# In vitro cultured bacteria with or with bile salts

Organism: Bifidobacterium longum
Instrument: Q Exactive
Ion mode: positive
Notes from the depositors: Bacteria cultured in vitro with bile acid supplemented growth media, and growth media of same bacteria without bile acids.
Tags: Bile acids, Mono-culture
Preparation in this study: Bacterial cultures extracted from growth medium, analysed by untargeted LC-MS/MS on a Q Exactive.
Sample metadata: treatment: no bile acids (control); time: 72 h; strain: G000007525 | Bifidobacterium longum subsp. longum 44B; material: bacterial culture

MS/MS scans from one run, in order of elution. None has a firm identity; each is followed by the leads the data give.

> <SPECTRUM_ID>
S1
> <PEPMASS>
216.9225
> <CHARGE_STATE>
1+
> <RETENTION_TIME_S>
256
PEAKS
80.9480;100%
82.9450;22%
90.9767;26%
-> Likely salt cluster ion: C2O2ClF3Na3+. Estimated probability 0.97.

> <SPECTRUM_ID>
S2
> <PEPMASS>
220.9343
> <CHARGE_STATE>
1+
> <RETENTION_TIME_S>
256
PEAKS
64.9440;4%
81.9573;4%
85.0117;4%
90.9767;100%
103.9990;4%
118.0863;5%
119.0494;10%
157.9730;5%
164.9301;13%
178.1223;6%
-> Likely inorganic or metal-containing ion. Estimated probability 0.80.

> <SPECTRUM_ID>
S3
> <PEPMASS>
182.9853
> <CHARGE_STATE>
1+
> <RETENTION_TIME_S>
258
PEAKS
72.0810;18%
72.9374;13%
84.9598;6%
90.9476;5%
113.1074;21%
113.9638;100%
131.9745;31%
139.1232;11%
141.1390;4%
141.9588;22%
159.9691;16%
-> Likely inorganic or metal-containing ion. Estimated probability 0.80.

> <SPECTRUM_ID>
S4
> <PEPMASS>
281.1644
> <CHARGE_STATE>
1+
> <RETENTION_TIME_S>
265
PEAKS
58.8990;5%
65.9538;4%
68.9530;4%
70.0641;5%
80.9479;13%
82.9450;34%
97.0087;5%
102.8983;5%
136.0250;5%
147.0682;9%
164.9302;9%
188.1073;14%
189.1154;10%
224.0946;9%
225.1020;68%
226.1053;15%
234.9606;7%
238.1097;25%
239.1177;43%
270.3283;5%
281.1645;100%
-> Best ion formula, uncertain: C18H21N2O+. Estimated probability 0.73.
Annotated peaks: 281.1645 C18H21N2O+ precursor | 239.1177 C15H15N2O+ | 238.1097 C15H14N2O+• | 225.1020 C14H13N2O+ | 224.0946 C14H12N2O+• | 189.1154 C12H15NO+• | 188.1073 C12H14NO+ | 147.0682 C9H9NO+•

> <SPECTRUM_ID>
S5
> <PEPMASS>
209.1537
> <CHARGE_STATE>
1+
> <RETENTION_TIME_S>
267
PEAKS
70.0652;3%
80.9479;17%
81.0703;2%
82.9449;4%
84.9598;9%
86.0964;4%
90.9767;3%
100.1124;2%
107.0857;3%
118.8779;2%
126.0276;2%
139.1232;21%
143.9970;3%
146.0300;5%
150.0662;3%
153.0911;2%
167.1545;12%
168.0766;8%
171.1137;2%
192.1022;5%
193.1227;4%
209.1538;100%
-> Neutral losses: C4H8 to 153.0911. Fragments with one fitting formula: 167.1545 C10H19N2+, 139.1232 C8H15N2+, 107.0857 C8H11+, 100.1124 C6H14N+, 86.0964 C5H12N+, 81.0703 C6H9+. No confident formula. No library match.

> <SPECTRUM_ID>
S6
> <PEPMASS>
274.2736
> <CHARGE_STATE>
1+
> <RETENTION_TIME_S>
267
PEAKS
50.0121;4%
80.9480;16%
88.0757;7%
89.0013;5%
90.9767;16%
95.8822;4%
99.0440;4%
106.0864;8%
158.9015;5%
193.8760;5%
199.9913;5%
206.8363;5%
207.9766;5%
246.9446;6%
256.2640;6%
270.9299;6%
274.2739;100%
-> Ion formula C16H36NO2+; adduct and structure open. A better scan would help confirm this.

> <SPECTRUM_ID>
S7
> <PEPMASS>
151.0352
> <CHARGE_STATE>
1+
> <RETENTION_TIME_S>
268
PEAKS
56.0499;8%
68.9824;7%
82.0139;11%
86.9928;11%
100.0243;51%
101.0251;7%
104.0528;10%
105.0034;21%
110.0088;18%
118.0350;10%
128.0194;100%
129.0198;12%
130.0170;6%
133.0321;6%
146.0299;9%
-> Likely magnesium adduct ion: MgC5H7N2O2+. Estimated probability 0.79.

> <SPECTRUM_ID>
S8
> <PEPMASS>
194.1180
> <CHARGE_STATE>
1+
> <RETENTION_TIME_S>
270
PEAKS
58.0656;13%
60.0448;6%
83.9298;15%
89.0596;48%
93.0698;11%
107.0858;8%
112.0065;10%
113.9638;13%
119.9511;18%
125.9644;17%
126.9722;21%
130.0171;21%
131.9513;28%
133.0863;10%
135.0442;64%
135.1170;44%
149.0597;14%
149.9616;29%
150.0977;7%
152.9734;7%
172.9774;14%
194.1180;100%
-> Best ion formula, uncertain: C11H16NO2+. A better scan would help confirm this.

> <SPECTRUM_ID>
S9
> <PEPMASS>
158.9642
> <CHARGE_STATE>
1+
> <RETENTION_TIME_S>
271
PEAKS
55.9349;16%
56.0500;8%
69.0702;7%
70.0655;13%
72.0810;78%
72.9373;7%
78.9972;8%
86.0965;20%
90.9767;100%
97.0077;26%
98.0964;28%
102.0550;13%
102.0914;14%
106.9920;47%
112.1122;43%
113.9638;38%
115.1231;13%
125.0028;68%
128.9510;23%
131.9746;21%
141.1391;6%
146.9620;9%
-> No confident formula. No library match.

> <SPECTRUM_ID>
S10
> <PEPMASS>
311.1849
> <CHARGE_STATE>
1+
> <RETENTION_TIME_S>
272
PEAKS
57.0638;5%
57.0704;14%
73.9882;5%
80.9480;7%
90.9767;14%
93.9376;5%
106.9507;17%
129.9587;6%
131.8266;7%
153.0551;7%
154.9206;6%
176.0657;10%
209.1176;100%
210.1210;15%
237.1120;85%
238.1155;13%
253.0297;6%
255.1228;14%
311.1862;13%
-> Best ion formula, uncertain: C17H27O5+. A better scan would help confirm this. Estimated probability 0.81.
Annotated peaks: 311.1862 C17H27O5+ precursor | 255.1228 C13H19O5+ | 237.1120 C13H17O4+ | 209.1176 C12H17O3+ | 153.0551 C8H9O3+ | 57.0704 C4H9+

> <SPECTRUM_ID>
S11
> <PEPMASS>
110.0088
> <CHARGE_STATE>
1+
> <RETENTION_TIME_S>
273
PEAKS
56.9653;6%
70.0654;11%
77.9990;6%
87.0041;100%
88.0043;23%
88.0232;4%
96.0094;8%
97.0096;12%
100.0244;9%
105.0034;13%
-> Likely magnesium adduct ion: MgC3H4NO2+. Estimated probability 0.94.

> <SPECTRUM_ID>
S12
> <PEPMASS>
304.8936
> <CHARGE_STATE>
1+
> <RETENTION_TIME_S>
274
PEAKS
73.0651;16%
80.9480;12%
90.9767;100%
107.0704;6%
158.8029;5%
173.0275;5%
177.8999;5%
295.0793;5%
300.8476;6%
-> Likely inorganic or metal-containing ion. A better scan would help confirm this. Estimated probability 0.65.

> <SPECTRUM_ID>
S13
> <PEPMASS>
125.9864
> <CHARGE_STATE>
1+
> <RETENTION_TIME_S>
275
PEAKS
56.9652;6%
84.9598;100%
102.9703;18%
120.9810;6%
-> Likely calcium adduct ion: CaC3H4NO2+. Estimated probability 0.65.

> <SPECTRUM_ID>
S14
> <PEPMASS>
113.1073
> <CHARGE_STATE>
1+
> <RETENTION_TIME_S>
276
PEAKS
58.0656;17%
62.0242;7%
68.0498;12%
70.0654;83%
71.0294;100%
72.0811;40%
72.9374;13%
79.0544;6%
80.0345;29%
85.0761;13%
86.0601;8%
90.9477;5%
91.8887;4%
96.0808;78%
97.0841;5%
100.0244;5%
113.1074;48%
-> Ion formula C6H13N2+; adduct and structure open. Estimated probability 1.00.
Annotated peaks: 113.1074 C6H13N2+ precursor | 96.0808 C6H10N+ | 85.0761 C4H9N2+ | 72.0811 C4H10N+ | 70.0654 C4H8N+ | 68.0498 C4H6N+ | 58.0656 C3H8N+

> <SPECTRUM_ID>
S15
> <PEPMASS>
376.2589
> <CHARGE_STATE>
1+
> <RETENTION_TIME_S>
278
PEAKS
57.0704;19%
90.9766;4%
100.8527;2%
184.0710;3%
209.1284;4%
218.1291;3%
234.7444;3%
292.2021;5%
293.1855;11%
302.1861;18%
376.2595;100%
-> [M+H]+ of C21H33N3O3, probably CC(C)(C)C(=O)Nc1cc(NC(=O)C(C)(C)C)cc(NC(=O)C(C)(C)C)c1. Estimated probability 0.73.
Annotated peaks: 376.2595 C21H34N3O3+ precursor | 302.1861 C17H24N3O2+ | 293.1855 C16H25N2O3+ | 292.2021 C16H26N3O2+ | 218.1291 C12H16N3O+ | 209.1284 C11H17N2O2+ | 184.0710 C7H10N3O3+ | 57.0704 C4H9+
Ranked candidates for C21H33N3O3 [M+H]+: CC(C)(C)C(=O)Nc1cc(NC(=O)C(C)(C)C)cc(NC(=O)C(C)(C)C)c1, p=0.73 | other, p=0.27

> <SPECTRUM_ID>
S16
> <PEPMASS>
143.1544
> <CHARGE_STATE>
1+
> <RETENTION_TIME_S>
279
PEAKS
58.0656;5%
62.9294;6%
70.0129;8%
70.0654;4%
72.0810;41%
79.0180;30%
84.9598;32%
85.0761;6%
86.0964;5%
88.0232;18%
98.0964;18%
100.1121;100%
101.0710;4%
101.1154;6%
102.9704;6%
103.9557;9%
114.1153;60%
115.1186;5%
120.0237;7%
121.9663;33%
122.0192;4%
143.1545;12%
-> C8H19N2+; most likely C8H18N2 as [M+H]+. No structure assigned. Estimated probability 0.81.
Annotated peaks: 143.1545 C8H19N2+ precursor | 100.1121 C6H14N+ | 98.0964 C6H12N+ | 86.0964 C5H12N+ | 85.0761 C4H9N2+ | 72.0810 C4H10N+ | 70.0654 C4H8N+ | 58.0656 C3H8N+

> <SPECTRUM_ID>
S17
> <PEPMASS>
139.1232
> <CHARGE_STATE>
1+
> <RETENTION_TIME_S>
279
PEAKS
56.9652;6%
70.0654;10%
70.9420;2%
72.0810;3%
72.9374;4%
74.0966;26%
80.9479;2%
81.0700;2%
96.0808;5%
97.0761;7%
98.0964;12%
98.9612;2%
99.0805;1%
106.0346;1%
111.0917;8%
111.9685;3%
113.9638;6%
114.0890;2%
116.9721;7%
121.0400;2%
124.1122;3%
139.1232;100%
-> Best ion formula, uncertain: C8H15N2+. A better scan would help confirm this. Estimated probability 0.72.
Annotated peaks: 139.1232 C8H15N2+ precursor | 111.0917 C6H11N2+ | 98.0964 C6H12N+ | 97.0761 C5H9N2+ | 96.0808 C6H10N+ | 81.0700 C6H9+ | 74.0966 C4H12N+ | 72.0810 C4H10N+ | 70.0654 C4H8N+

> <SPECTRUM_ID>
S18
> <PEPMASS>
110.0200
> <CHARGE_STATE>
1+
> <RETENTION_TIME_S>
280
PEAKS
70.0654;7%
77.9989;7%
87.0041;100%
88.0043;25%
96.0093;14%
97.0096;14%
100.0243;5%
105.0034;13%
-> Likely magnesium adduct ion: MgC2H4N3O+. Estimated probability 0.91.

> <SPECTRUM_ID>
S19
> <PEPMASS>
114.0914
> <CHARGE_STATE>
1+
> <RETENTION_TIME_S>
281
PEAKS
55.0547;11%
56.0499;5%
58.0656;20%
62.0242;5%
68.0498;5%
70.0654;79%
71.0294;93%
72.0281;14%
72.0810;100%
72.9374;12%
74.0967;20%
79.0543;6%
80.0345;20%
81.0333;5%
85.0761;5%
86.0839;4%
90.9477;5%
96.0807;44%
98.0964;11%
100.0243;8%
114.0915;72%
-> C6H12NO+; most likely C6H11NO as [M+H]+. No structure assigned. Estimated probability 0.86.
Annotated peaks: 114.0915 C6H12NO+ precursor | 96.0807 C6H10N+ | 79.0543 C6H7+ | 72.0810 C4H10N+ | 70.0654 C4H8N+ | 68.0498 C4H6N+ | 58.0656 C3H8N+ | 56.0499 C3H6N+ | 55.0547 C4H7+
Ranked candidates for C6H11NO [M+H]+: 3-iminohexan-2-one, CCCC(=N)C(C)=O, p=0.08 | 2-Acetylpyrrolidine, CC(=O)C1CCCN1, p=0.05 | 5-iminohexan-2-one, CC(=N)CCC(C)=O, p=0.03 | other, p=0.84

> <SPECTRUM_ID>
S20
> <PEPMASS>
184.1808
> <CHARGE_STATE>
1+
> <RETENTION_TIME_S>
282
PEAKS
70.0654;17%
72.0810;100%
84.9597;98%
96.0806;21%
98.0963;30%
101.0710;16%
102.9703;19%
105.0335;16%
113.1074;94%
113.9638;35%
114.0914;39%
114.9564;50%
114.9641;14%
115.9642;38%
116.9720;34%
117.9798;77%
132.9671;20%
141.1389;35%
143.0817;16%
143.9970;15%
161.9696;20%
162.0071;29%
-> Best ion formula, uncertain: C10H22N3+. This ion alone may not settle the call. Some main peaks are unassigned, so the spectrum may be mixed.

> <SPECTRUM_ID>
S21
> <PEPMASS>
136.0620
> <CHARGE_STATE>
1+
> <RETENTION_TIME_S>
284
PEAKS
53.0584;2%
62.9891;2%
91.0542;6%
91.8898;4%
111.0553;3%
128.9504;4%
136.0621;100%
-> Best ion formula, uncertain: C5H6N5+. A better scan would help confirm this.

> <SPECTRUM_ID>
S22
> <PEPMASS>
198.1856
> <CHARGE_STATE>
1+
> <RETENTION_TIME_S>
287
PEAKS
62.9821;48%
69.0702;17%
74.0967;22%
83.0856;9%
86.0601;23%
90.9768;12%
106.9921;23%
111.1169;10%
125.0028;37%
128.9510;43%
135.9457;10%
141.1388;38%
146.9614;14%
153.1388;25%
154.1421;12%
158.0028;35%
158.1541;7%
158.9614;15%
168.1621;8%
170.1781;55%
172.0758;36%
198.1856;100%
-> Best ion formula, uncertain: C12H24NO+. The call may need more than this one scan. Some main peaks are unassigned, so the spectrum may be mixed.
